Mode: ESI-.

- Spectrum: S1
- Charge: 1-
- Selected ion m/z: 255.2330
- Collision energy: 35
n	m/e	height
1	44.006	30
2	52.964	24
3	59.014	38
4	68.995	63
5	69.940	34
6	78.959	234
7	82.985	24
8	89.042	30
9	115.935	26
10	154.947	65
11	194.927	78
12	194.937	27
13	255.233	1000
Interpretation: Ion formula probably C16H31O2-. Retention time: 10.1 min.

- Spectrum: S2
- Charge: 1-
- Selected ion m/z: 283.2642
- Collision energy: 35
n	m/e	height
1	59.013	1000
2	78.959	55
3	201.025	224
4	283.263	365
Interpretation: Ion C18H35O2-, likely [M-H]- of C18H36O2; structure open. Estimated probability 0.90. Retention time: 10.1 min.
Ranked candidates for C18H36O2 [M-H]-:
  stearic acid, CCCCCCCCCCCCCCCCCC(=O)O, p=0.21
  Palmityl acetate, CCCCCCCCCCCCCCCCOC(C)=O, p=0.07
  none of these, p=0.72
Fragment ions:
  283.263 = precursor
  59.013 = C2H3O2-

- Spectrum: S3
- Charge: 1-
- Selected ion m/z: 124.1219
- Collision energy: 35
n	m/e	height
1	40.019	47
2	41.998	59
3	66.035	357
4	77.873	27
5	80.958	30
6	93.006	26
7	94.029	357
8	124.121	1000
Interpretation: Not annotated. Retention time: 10.1 min.

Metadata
Organism: Homo sapiens
Acquired on: Thermo Orbitrap Fusion Lumos Tribrid
This injection: material: bone marrow serum; treatment: CD19 CAR T cell therapy; time: day 28 after CAR T infusion; clinical group: leukemia, long-term responder to CD19 CAR T therapy; method: HILIC negative; outcome: Long-term responders
Project: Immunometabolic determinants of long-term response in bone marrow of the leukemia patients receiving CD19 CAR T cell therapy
